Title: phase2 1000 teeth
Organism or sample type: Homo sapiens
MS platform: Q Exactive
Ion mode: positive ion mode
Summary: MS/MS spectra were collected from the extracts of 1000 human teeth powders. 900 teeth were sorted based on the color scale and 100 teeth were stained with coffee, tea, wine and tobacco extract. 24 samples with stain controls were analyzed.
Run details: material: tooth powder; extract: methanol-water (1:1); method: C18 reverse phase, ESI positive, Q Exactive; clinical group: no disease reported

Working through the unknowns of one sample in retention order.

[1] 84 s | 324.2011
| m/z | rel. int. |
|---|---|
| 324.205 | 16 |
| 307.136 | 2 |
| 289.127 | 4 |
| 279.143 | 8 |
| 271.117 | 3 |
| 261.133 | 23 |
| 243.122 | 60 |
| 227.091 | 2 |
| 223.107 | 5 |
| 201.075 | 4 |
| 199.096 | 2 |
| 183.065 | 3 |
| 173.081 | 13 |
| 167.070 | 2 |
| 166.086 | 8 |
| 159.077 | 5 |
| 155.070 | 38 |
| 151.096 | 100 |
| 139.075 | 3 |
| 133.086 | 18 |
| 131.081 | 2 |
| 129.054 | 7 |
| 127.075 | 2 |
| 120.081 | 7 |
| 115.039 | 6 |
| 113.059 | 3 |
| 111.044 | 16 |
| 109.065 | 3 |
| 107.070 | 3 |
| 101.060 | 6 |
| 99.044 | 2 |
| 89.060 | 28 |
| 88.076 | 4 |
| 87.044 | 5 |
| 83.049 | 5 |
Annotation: Likely formula C14H26O7 ([M+NH4]+, ion C14H30NO7+).
Annotated peaks: 83.049: C5H7O+ | 87.044: C4H7O2+ | 89.060: C4H9O2+ | 101.060: C5H9O2+ | 111.044: C6H7O2+ | 115.039: C5H7O3+ | 129.054: C6H9O3+ | 133.086: C6H13O3+ | 151.096: C6H15O4+ | 155.070: C8H11O3+ | 166.086: C9H12NO2+ | 173.081: C8H13O4+ | 243.122: C12H19O5+ | 261.133: C12H21O6+ | 279.143: C12H23O7+ | 324.205: C14H30NO7+ (precursor)

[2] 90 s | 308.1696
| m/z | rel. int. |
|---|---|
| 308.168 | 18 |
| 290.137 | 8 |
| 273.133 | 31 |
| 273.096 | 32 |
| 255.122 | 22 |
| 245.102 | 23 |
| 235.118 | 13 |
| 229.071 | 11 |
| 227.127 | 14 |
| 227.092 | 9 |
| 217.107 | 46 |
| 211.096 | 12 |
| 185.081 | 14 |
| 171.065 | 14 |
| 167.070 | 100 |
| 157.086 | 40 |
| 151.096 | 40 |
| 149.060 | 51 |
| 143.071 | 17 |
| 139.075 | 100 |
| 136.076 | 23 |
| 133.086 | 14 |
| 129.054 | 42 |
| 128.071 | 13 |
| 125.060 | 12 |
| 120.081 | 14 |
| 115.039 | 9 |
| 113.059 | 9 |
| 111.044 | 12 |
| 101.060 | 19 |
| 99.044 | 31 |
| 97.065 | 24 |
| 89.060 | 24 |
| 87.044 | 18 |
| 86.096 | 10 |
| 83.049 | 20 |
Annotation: Tentative composition C13H26NO7+.
Annotated peaks: 83.049: C5H7O+ | 87.044: C4H7O2+ | 89.060: C4H9O2+ | 97.065: C6H9O+ | 99.044: C5H7O2+ | 101.060: C5H9O2+ | 111.044: C6H7O2+ | 113.059: C6H9O2+ | 115.039: C5H7O3+ | 125.060: C7H9O2+ | 129.054: C6H9O3+ | 133.086: C6H13O3+ | 139.075: C8H11O2+ | 143.071: C7H11O3+ | 149.060: C9H9O2+ | 151.096: C6H15O4+ | 157.086: C8H13O3+ | 167.070: C9H11O3+ | 211.096: C11H15O4+ | 217.107: C10H17O5+ | 227.127: C12H19O4+ | 235.118: C10H19O6+ | 245.102: C11H17O6+ | 255.122: C13H19O5+ | 273.133: C13H21O6+ | 308.168: C13H26NO7+ (precursor)

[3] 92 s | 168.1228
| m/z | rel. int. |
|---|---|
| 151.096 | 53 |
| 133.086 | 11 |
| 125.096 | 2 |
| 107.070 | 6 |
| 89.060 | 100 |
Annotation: Likely Triethylene glycol, OCCOCCOCCO (C6H14O4, [M+NH4]+). Likely class: Organooxygen compounds.
Annotated peaks: 89.060: C4H9O2+ | 107.070: C4H11O3+ | 133.086: C6H13O3+ | 151.096: C6H15O4+
Ranked candidates for C6H14O4 [M+NH4]+: Triethylene glycol, OCCOCCOCCO: 81% | other: 19%

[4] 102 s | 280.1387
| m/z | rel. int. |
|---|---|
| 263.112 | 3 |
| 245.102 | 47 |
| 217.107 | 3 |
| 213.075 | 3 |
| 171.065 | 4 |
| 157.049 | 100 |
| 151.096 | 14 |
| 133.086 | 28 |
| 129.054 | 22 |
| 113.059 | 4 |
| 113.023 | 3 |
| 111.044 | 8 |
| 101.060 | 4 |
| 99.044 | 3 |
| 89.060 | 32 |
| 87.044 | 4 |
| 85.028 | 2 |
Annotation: Tentative composition C11H22NO7+.
Annotated peaks: 89.060: C4H9O2+ | 111.044: C6H7O2+ | 113.059: C6H9O2+ | 129.054: C6H9O3+ | 133.086: C6H13O3+ | 151.096: C6H15O4+ | 171.065: C8H11O4+ | 245.102: C11H17O6+

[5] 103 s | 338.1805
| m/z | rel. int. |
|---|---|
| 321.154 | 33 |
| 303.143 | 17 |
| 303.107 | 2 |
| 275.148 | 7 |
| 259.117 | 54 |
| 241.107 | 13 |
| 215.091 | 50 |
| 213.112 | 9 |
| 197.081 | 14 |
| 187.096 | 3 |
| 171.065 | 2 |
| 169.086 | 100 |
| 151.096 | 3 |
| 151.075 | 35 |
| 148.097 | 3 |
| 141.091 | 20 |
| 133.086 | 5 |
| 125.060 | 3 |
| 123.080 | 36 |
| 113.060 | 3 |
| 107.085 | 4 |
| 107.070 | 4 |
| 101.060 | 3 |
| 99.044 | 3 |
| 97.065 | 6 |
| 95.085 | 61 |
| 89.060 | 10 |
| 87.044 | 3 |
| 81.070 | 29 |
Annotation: Tentative composition C14H28NO8+.
Annotated peaks: 81.070: C6H9+ | 89.060: C4H9O2+ | 95.085: C7H11+ | 97.065: C6H9O+ | 107.070: C4H11O3+ | 123.080: C8H11O+ | 133.086: C6H13O3+ | 141.091: C8H13O2+ | 151.075: C9H11O2+ | 169.086: C9H13O3+ | 213.112: C11H17O4+ | 241.107: C12H17O5+ | 259.117: C12H19O6+ | 275.148: C13H23O6+ | 303.143: C14H23O7+ | 321.154: C14H25O8+

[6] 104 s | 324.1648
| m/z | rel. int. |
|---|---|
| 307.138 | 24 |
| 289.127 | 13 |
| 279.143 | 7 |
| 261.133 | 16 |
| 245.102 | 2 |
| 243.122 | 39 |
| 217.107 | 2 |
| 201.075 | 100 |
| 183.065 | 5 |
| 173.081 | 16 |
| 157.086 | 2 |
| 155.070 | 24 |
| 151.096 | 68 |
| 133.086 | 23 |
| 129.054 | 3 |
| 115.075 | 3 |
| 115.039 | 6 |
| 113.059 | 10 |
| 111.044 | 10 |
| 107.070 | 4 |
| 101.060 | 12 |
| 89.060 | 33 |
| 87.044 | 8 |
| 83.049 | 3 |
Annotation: Likely formula C13H22O8 ([M+NH4]+, ion C13H26NO8+).
Annotated peaks: 87.044: C4H7O2+ | 89.060: C4H9O2+ | 101.060: C5H9O2+ | 111.044: C6H7O2+ | 113.059: C6H9O2+ | 115.039: C5H7O3+ | 133.086: C6H13O3+ | 151.096: C6H15O4+ | 155.070: C8H11O3+ | 173.081: C8H13O4+ | 243.122: C12H19O5+ | 261.133: C12H21O6+ | 279.143: C12H23O7+ | 289.127: C13H21O7+ | 307.138: C13H23O8+

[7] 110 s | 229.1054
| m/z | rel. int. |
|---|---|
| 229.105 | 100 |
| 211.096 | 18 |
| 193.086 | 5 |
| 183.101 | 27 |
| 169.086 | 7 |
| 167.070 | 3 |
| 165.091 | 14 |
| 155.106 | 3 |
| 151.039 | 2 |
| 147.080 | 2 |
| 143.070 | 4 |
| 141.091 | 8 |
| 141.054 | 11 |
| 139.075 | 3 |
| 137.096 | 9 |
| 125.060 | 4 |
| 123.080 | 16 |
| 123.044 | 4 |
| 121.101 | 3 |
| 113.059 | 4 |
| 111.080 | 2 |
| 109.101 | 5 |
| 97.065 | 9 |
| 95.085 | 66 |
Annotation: Losses from the precursor: C2H4O2 to 169.086. Fragments with one fitting formula: 143.070 C7H11O3+, 141.091 C8H13O2+, 141.054 C7H9O3+, 137.096 C9H13O+, 125.060 C7H9O2+, 123.080 C8H11O+, 123.044 C7H7O2+, 121.101 C9H13+, 113.059 C6H9O2+, 109.101 C8H13+, 97.065 C6H9O+, 95.085 C7H11+. No confident formula. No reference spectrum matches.

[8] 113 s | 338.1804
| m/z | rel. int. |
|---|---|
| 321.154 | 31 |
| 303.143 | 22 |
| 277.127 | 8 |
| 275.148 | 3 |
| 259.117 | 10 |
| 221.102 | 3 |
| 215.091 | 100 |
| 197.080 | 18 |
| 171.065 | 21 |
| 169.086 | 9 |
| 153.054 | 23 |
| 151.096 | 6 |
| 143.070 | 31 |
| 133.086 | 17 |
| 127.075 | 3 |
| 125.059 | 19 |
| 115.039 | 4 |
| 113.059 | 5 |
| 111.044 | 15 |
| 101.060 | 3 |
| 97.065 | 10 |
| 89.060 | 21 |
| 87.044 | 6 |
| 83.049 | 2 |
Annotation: Likely formula C14H24O8 ([M+NH4]+, ion C14H28NO8+).
Annotated peaks: 87.044: C4H7O2+ | 89.060: C4H9O2+ | 97.065: C6H9O+ | 111.044: C6H7O2+ | 113.059: C6H9O2+ | 125.059: C7H9O2+ | 133.086: C6H13O3+ | 143.070: C7H11O3+ | 151.096: C6H15O4+ | 153.054: C8H9O3+ | 169.086: C9H13O3+ | 171.065: C8H11O4+ | 259.117: C12H19O6+ | 277.127: C12H21O7+ | 303.143: C14H23O7+ | 321.154: C14H25O8+

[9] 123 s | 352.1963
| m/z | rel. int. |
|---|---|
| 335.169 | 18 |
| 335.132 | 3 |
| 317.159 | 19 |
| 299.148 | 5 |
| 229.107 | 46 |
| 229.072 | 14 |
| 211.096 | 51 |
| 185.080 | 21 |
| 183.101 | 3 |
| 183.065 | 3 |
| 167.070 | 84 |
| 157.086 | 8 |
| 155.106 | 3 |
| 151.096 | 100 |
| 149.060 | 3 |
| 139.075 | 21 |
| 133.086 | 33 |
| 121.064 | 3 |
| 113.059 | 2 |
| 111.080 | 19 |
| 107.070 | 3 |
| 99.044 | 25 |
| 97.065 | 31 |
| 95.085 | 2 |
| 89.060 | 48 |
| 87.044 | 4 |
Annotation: Losses from the precursor: NH3 to 335.169, H2O + NH3 to 317.159. Formula candidates: C15H30NO8+ (score 0.81, explains 79%). Top candidate: [M+NH4]+ of C15H26O8. Under C15H30NO8+: main product ions: 335.169 C15H27O8+, 317.159 C15H25O7+, 299.148 C15H23O6+, 185.080 C9H13O4+, 167.070 C9H11O3+, 157.086 C8H13O3+, 151.096 C6H15O4+, 139.075 C8H11O2+, 133.086 C6H13O3+, 111.080 C7H11O+, 99.044 C5H7O2+, 97.065 C6H9O+, 89.060 C4H9O2+, 87.044 C4H7O2+. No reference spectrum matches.

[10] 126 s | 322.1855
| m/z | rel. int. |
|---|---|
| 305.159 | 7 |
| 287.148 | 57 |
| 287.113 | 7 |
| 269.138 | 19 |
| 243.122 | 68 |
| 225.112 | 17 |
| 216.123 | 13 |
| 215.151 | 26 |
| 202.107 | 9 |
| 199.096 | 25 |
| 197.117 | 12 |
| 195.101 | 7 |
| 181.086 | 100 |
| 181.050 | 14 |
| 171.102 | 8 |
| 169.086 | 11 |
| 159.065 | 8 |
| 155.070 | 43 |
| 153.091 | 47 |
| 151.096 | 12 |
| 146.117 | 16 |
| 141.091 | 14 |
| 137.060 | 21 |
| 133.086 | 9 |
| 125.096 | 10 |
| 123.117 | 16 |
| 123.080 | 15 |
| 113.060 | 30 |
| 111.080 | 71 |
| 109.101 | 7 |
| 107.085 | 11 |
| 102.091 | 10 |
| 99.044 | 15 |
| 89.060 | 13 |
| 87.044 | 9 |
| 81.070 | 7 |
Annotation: Tentative composition C14H28NO7+. This ion alone may not settle the call.
Annotated peaks: 81.070: C6H9+ | 87.044: C4H7O2+ | 89.060: C4H9O2+ | 99.044: C5H7O2+ | 107.085: C8H11+ | 109.101: C8H13+ | 111.080: C7H11O+ | 113.060: C6H9O2+ | 123.080: C8H11O+ | 123.117: C9H15+ | 125.096: C8H13O+ | 133.086: C6H13O3+ | 137.060: C8H9O2+ | 141.091: C8H13O2+ | 151.096: C6H15O4+ | 153.091: C9H13O2+ | 155.070: C8H11O3+ | 159.065: C7H11O4+ | 169.086: C9H13O3+ | 171.102: C9H15O3+ | 195.101: C11H15O3+ | 197.117: C11H17O3+ | 202.107: C9H16NO4+ | 216.123: C10H18NO4+ | 225.112: C12H17O4+ | 243.122: C12H19O5+ | 269.138: C14H21O5+ | 287.148: C14H23O6+ | 305.159: C14H25O7+

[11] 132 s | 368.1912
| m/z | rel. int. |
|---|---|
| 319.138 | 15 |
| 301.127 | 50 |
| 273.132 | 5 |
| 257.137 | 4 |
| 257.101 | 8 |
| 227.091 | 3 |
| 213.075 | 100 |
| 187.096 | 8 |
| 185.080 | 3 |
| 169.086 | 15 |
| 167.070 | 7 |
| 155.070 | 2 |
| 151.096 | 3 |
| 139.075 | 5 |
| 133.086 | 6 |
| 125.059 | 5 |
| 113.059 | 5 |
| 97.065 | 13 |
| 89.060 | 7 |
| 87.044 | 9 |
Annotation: Tentative composition C15H30NO9+. This scan alone may not settle the call. Much of the strong signal is not assigned to this ion.

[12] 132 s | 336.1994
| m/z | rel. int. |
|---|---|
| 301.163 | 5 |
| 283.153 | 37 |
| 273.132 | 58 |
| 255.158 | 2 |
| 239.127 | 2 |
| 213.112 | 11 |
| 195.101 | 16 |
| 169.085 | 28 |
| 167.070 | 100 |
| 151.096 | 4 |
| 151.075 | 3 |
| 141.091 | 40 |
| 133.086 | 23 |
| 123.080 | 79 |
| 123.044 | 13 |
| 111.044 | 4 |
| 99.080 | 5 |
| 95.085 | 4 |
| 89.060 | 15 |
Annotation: Fragments with one fitting formula: 141.091 C8H13O2+, 133.086 C6H13O3+, 123.080 C8H11O+, 123.044 C7H7O2+, 89.060 C4H9O2+. Often a marker: 133.086 (polyethylene glycol unit), 89.060 (polyethylene glycol unit); isomers are possible. No confident formula. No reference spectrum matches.

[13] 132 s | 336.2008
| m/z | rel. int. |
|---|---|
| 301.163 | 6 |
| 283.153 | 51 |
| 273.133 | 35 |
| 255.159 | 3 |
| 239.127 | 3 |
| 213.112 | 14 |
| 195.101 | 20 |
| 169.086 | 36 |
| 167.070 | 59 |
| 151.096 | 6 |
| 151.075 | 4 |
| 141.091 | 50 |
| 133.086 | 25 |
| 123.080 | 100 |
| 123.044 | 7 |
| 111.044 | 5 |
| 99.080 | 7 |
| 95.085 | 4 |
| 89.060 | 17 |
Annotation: Formula candidates: C15H30NO7+ (score 0.78, explains 90%). Top candidate: [M+NH4]+ of C15H26O7. Under C15H30NO7+: peaks explained: 301.163 C15H25O6+, 283.153 C15H23O5+, 273.133 C13H21O6+, 169.086 C9H13O3+, 167.070 C9H11O3+, 151.096 C6H15O4+, 141.091 C8H13O2+, 133.086 C6H13O3+, 123.080 C8H11O+, 123.044 C7H7O2+, 111.044 C6H7O2+, 99.080 C6H11O+, 95.085 C7H11+, 89.060 C4H9O2+. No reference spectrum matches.

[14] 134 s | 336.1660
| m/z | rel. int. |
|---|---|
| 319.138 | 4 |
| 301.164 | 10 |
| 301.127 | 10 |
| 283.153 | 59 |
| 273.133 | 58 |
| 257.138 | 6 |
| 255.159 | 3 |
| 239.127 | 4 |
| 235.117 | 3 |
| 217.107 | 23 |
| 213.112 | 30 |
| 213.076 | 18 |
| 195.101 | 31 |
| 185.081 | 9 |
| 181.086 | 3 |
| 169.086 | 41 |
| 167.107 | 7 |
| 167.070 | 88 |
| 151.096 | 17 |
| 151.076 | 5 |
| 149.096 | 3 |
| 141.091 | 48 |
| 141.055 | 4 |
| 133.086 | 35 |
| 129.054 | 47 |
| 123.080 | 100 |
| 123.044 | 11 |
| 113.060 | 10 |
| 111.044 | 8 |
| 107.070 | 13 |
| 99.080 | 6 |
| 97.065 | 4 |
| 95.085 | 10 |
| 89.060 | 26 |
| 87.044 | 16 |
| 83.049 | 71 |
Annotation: Tentative composition C15H22N5O4+.
Annotated peaks: 83.049: C5H7O+ | 87.044: C4H7O2+ | 95.085: C7H11+ | 99.080: C6H11O+ | 107.070: C4H11O3+ | 111.044: C6H7O2+ | 113.060: C6H9O2+ | 123.044: C7H7O2+ | 123.080: C8H11O+ | 129.054: C6H9O3+ | 141.091: C8H13O2+ | 151.096: C6H15O4+ | 167.070: C9H11O3+ | 167.107: C10H15O2+ | 169.086: C9H13O3+ | 185.081: C9H13O4+ | 195.101: C11H15O3+ | 213.112: C11H17O4+ | 283.153: C13H21N3O4+•

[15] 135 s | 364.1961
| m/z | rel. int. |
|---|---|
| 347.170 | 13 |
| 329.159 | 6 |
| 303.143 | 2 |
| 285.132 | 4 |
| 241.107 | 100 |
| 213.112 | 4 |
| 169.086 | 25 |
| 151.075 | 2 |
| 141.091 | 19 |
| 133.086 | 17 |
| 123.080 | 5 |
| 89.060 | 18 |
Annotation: Likely formula C16H26O8 ([M+NH4]+, ion C16H30NO8+). Much of the strong signal is not assigned to this ion.

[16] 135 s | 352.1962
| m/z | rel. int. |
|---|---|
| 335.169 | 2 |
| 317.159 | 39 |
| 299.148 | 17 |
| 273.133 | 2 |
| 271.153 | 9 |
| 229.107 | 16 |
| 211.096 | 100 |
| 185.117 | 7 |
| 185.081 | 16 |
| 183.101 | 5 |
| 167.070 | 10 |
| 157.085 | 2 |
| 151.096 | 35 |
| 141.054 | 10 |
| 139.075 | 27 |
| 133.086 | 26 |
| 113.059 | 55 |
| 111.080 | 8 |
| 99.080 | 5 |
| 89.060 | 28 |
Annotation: Tentative composition C15H30NO8+. This ion alone may not settle the call.
Annotated peaks: 89.060: C4H9O2+ | 99.080: C6H11O+ | 111.080: C7H11O+ | 113.059: C6H9O2+ | 133.086: C6H13O3+ | 139.075: C8H11O2+ | 141.054: C7H9O3+ | 151.096: C6H15O4+ | 167.070: C9H11O3+ | 183.101: C10H15O3+ | 185.081: C9H13O4+ | 185.117: C10H17O3+ | 271.153: C14H23O5+ | 299.148: C15H23O6+ | 317.159: C15H25O7+
